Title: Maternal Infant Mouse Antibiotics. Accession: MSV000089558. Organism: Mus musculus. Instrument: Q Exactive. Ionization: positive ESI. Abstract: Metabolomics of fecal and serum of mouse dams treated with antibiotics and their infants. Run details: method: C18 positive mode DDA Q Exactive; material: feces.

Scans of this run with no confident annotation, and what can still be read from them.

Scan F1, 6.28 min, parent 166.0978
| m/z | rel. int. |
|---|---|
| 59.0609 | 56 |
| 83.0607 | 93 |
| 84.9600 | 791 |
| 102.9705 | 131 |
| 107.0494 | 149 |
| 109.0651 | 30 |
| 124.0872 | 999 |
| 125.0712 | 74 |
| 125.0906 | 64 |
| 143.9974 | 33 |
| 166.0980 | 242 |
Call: Likely formula C8H11N3O ([M+H]+, ion C8H12N3O+).
Peak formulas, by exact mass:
- m/z 166.0980 precursor
- m/z 125.0712 C6H9N2O+ (C2H3N lost)
- m/z 124.0872 C6H10N3+ (C2H2O lost)
- m/z 107.0494 C7H7O+ (CH5N3 lost)
- m/z 83.0607 C4H7N2+ (C4H5NO lost)
- m/z 59.0609 C2H7N2+

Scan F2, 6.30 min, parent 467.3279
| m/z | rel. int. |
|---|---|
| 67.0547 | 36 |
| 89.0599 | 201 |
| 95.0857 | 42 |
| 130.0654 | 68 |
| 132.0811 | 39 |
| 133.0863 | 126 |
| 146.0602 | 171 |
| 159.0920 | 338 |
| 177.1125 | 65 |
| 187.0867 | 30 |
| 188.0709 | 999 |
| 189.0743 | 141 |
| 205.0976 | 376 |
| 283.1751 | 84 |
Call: Tentatively the lipid FA 18:2 amide of tryptophan (C29H42N2O3, [M+H]+).
Peak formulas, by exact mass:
- m/z 205.0976 C11H13N2O2+
- m/z 188.0709 C11H10NO2+
- m/z 159.0920 C10H11N2+
- m/z 146.0602 C9H8NO+
- m/z 130.0654 C9H8N+
- m/z 95.0857 C7H11+

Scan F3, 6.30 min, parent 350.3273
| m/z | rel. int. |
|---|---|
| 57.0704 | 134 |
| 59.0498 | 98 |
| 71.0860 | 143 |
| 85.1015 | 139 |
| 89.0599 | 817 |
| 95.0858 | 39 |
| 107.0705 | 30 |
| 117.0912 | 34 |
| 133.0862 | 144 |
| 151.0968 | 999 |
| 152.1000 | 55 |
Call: Tentatively 2-[2-(2-tridecoxyethoxy)ethoxy]ethanol, CCCCCCCCCCCCCOCCOCCOCCO or a related isomer (C19H40O4, [M+NH4]+).
Possible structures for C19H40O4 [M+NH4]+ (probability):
- 57% 2-[2-(2-tridecoxyethoxy)ethoxy]ethanol, CCCCCCCCCCCCCOCCOCCOCCO
- 7% 2-[2-[2-(11-methyldodecoxy)ethoxy]ethoxy]ethanol, CC(C)CCCCCCCCCCOCCOCCOCCO
- 36% none of these
Peak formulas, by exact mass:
- m/z 151.0968 C6H15O4+
- m/z 85.1015 C6H13+
- m/z 71.0860 C5H11+
- m/z 59.0498 C3H7O+
- m/z 57.0704 C4H9+

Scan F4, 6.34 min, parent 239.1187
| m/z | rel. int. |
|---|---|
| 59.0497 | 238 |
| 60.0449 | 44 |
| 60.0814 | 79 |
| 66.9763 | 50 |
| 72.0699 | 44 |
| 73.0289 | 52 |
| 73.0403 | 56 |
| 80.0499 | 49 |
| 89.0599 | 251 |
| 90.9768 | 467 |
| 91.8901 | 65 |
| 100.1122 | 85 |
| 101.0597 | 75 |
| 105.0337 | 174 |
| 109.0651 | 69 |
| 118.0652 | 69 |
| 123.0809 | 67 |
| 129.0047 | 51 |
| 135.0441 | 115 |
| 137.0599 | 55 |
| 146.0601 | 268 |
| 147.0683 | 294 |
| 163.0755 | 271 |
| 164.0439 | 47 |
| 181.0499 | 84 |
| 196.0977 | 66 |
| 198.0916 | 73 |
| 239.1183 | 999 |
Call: Best ion formula, uncertain: C15H15N2O+. This spectrum alone may not be enough to confirm it.

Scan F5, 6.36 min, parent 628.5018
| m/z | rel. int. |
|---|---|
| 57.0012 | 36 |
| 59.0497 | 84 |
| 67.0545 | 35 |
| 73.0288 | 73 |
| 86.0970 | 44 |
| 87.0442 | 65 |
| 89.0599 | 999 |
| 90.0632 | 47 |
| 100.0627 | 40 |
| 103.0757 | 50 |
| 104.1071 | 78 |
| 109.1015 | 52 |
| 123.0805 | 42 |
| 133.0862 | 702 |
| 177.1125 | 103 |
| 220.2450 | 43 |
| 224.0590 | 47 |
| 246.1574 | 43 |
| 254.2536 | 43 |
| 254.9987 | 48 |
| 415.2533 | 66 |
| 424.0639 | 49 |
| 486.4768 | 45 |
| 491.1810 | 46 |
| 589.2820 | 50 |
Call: Tentatively CCCCCCCCCCCCCCOCCOCCOCCOCCOCCOCCOCCOCCOCCO or a related isomer (C32H66O10, [M+NH4]+).
Possible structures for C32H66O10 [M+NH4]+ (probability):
- 62% CCCCCCCCCCCCCCOCCOCCOCCOCCOCCOCCOCCOCCOCCO
- 38% none of these
Peak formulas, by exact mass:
- m/z 415.2533 C18H39O10+
- m/z 177.1125 C8H17O4+
- m/z 133.0862 C6H13O3+
- m/z 123.0805 C8H11O+
- m/z 109.1015 C8H13+
- m/z 103.0757 C5H11O2+
- m/z 89.0599 C4H9O2+
- m/z 87.0442 C4H7O2+
- m/z 73.0288 C3H5O2+
- m/z 59.0497 C3H7O+

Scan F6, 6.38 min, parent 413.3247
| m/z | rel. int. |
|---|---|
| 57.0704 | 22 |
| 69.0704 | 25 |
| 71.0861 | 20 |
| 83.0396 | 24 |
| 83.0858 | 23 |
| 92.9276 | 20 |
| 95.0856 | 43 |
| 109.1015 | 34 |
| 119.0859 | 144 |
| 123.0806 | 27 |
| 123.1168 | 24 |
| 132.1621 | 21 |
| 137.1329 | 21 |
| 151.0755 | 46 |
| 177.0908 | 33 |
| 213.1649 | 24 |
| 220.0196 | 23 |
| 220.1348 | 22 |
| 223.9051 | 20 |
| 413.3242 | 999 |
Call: Tentatively 2-[2-[2-(2-tetradecoxyethoxy)ethoxy]ethoxy]ethanol, CCCCCCCCCCCCCCOCCOCCOCCOCCO or a related isomer (C22H46O5, [M+Na]+). Likely class: Organooxygen compounds. This ion alone may not settle the call.
Peak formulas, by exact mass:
- m/z 413.3242 precursor
- m/z 137.1329 C10H17+
- m/z 123.1168 C9H15+
- m/z 123.0806 C8H11O+
- m/z 119.0859 C9H11+
- m/z 109.1015 C8H13+
- m/z 95.0856 C7H11+
- m/z 83.0858 C6H11+
- m/z 71.0861 C5H11+
- m/z 69.0704 C5H9+
- m/z 57.0704 C4H9+

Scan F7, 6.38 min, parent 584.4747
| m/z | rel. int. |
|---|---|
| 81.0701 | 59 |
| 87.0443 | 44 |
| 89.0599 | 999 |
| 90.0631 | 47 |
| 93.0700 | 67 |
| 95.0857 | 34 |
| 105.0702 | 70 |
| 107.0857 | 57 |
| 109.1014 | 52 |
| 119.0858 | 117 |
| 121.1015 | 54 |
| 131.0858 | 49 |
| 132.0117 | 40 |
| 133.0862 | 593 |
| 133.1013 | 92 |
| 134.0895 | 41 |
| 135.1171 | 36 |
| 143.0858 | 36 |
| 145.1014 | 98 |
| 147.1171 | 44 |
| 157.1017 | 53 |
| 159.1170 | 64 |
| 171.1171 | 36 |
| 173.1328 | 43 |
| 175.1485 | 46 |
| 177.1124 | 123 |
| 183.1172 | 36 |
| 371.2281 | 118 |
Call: Tentatively CCCCCCCCCCCCCCOCCOCCOCCOCCOCCOCCOCCOCCO or a related isomer (C30H62O9, [M+NH4]+). This scan alone may not settle the call.
Possible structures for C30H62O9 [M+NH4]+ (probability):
- 28% CCCCCCCCCCCCCCOCCOCCOCCOCCOCCOCCOCCOCCO
- 72% none of these
Peak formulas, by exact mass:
- m/z 371.2281 C16H35O9+
- m/z 177.1124 C8H17O4+
- m/z 175.1485 C13H19+
- m/z 173.1328 C13H17+
- m/z 159.1170 C12H15+
- m/z 157.1017 C12H13+
- m/z 147.1171 C11H15+
- m/z 145.1014 C11H13+
- m/z 133.1013 C10H13+
- m/z 133.0862 C6H13O3+
- m/z 131.0858 C10H11+
- m/z 121.1015 C9H13+
- m/z 119.0858 C9H11+
- m/z 109.1014 C8H13+
- m/z 107.0857 C8H11+
- m/z 105.0702 C8H9+
- m/z 93.0700 C7H9+
- m/z 89.0599 C4H9O2+
- m/z 87.0443 C4H7O2+
- m/z 81.0701 C6H9+

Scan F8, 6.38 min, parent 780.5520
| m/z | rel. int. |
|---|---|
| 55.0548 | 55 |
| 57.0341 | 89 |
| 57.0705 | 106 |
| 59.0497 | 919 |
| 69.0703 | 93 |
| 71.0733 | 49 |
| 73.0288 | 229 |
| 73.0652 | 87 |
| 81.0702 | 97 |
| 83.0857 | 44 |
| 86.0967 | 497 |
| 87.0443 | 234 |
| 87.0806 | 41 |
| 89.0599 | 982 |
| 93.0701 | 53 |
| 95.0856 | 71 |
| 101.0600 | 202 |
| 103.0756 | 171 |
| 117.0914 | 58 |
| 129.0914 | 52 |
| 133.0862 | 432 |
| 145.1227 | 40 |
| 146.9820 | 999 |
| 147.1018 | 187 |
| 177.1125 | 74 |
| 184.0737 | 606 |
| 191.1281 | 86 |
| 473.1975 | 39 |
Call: Fragments with one fitting formula: 147.1018 C7H15O3+, 133.0862 C6H13O3+, 129.0914 C7H13O2+, 117.0914 C6H13O2+, 103.0756 C5H11O2+, 101.0600 C5H9O2+, 95.0856 C7H11+, 93.0701 C7H9+, 89.0599 C4H9O2+, 87.0443 C4H7O2+, 86.0967 C5H12N+, 81.0702 C6H9+, 73.0652 C4H9O+, 73.0288 C3H5O2+, 69.0703 C5H9+, 59.0497 C3H7O+, 57.0705 C4H9+, 57.0341 C3H5O+, 55.0548 C4H7+. Possible markers: 133.0862 (polyethylene glycol unit), 89.0599 (polyethylene glycol unit).

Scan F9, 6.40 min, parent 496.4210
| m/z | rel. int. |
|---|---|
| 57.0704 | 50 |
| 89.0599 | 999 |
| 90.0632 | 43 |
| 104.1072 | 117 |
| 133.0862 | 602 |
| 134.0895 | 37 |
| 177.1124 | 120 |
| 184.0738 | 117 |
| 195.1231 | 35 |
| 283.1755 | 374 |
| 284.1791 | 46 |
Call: Likely formula C26H54O7 ([M+NH4]+, ion C26H58NO7+).
Possible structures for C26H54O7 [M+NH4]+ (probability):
- 30% 3,6,9,12,15,18-Hexaoxadotriacontan-1-ol, CCCCCCCCCCCCCCOCCOCCOCCOCCOCCOCCO
- 7% CCCCCCCCCCCCC(C)OCCOCCOCCOCCOCCOCCO (in silico)
- 63% none of these
Peak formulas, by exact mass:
- m/z 283.1755 C12H27O7+
- m/z 57.0704 C4H9+

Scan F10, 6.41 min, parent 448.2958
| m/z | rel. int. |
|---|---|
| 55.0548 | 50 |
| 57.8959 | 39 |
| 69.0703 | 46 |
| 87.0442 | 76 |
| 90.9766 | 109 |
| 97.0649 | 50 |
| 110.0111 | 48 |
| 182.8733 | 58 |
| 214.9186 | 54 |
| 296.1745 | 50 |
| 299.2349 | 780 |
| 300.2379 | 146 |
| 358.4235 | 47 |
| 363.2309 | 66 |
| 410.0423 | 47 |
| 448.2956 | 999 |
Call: Fragments with one fitting formula: 97.0649 C6H9O+, 87.0442 C4H7O2+, 69.0703 C5H9+, 55.0548 C4H7+.

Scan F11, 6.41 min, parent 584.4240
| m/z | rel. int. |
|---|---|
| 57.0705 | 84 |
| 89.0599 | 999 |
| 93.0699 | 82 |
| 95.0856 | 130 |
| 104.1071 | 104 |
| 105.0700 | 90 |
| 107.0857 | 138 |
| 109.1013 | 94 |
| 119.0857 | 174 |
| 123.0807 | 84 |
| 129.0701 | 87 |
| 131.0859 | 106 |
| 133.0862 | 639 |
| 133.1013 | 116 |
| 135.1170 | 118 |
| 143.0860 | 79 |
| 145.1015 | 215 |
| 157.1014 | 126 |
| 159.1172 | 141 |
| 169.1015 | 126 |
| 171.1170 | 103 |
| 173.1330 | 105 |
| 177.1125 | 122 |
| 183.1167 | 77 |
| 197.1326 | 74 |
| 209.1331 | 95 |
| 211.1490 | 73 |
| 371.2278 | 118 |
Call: Fragments with one fitting formula: 173.1330 C13H17+, 171.1170 C13H15+, 169.1015 C13H13+, 159.1172 C12H15+, 157.1014 C12H13+, 145.1015 C11H13+, 143.0860 C11H11+, 135.1170 C10H15+, 133.1013 C10H13+, 133.0862 C6H13O3+, 131.0859 C10H11+, 129.0701 C10H9+, 123.0807 C8H11O+, 119.0857 C9H11+, 109.1013 C8H13+, 107.0857 C8H11+, 105.0700 C8H9+, 104.1071 C5H14NO+, 95.0856 C7H11+, 93.0699 C7H9+, 89.0599 C4H9O2+, 57.0705 C4H9+. Possible markers: 133.0862 (polyethylene glycol unit), 89.0599 (polyethylene glycol unit).

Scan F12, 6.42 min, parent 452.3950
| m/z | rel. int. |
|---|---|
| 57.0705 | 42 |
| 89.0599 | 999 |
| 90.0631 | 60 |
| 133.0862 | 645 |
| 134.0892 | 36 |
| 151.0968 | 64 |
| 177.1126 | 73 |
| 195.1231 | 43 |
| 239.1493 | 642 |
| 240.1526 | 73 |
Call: Likely CCCCCCCCCCCCCCOCCOCCOCCOCCOCCO or a close isomer (C24H50O6, [M+NH4]+).
Possible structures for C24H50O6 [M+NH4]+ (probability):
- 74% CCCCCCCCCCCCCCOCCOCCOCCOCCOCCO
- 26% none of these
Peak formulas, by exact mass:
- m/z 239.1493 C10H23O6+
- m/z 195.1231 C8H19O5+
- m/z 151.0968 C6H15O4+
- m/z 57.0705 C4H9+

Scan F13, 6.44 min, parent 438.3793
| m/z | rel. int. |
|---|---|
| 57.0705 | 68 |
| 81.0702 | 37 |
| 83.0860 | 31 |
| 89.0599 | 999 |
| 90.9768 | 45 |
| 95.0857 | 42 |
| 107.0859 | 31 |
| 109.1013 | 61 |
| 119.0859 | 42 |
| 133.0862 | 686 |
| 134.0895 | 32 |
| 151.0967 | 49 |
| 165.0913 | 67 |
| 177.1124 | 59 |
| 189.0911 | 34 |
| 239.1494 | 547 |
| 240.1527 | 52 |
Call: Likely formula C23H48O6 ([M+NH4]+, ion C23H52NO6+).
Possible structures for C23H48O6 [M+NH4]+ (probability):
- 13% 2-[2-[2-[2-(2-tridecoxyethoxy)ethoxy]ethoxy]ethoxy]ethanol, CCCCCCCCCCCCCOCCOCCOCCOCCOCCO
- 8% CCCCCCCCCCCC(C)OCCOCCOCCOCCOCCO (in silico)
- 3% CCCCCCCC(CCCCC)OCCOCCOCCOCCOCCO
- 76% none of these
Peak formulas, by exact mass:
- m/z 239.1494 C10H23O6+
- m/z 165.0913 C10H13O2+
- m/z 151.0967 C6H15O4+
- m/z 119.0859 C9H11+
- m/z 109.1013 C8H13+
- m/z 95.0857 C7H11+
- m/z 57.0705 C4H9+

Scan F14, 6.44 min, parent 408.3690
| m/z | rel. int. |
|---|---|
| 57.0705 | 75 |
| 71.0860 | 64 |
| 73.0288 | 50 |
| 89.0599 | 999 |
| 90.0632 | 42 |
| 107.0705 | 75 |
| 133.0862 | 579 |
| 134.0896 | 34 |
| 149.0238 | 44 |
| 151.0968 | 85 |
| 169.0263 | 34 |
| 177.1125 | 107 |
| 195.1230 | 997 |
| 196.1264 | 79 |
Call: Tentatively 2-[2-[2-(2-tetradecoxyethoxy)ethoxy]ethoxy]ethanol, CCCCCCCCCCCCCCOCCOCCOCCOCCO or a related isomer (C22H46O5, [M+NH4]+). Likely class: Organooxygen compounds.
Possible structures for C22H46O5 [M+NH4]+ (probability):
- 63% 2-[2-[2-(2-tetradecoxyethoxy)ethoxy]ethoxy]ethanol, CCCCCCCCCCCCCCOCCOCCOCCOCCO
- 37% none of these
Peak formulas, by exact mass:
- m/z 195.1230 C8H19O5+
- m/z 151.0968 C6H15O4+
- m/z 107.0705 C4H11O3+
- m/z 73.0288 C3H5O2+
- m/z 71.0860 C5H11+
- m/z 57.0705 C4H9+

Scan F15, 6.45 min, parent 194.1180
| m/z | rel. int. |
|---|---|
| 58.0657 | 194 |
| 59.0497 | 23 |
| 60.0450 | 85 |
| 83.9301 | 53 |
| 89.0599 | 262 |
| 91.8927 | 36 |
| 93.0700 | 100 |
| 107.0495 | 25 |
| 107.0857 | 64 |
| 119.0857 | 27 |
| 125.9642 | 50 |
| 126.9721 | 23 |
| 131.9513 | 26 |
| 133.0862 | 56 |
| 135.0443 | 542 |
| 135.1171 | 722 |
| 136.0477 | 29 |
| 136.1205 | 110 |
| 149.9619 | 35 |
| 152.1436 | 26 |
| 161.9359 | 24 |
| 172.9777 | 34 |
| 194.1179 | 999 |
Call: Best ion formula, uncertain: C11H16NO2+.
Possible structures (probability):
- 30% (3-carboxyphenyl)methyl-trimethylazanium, C[N+](C)(C)Cc1cccc(C(=O)O)c1 as [M]+
- 17% (4-carboxyphenyl)methyl-trimethylazanium, C[N+](C)(C)Cc1ccc(C(=O)O)cc1 as [M]+
- 7% 1,3-Benzodioxolylbutanamine, CCC(N)Cc1ccc2c(c1)OCO2 as [M+H]+
- 46% none of these
Peak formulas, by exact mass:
- m/z 194.1179 precursor
- m/z 135.1171 C10H15+ (CHNO2 lost)
- m/z 135.0443 C8H7O2+ (C3H9N lost)
- m/z 107.0857 C8H11+ (C3H5NO2 lost)
- m/z 93.0700 C7H9+
- m/z 60.0450 C2H6NO+
- m/z 58.0657 C3H8N+
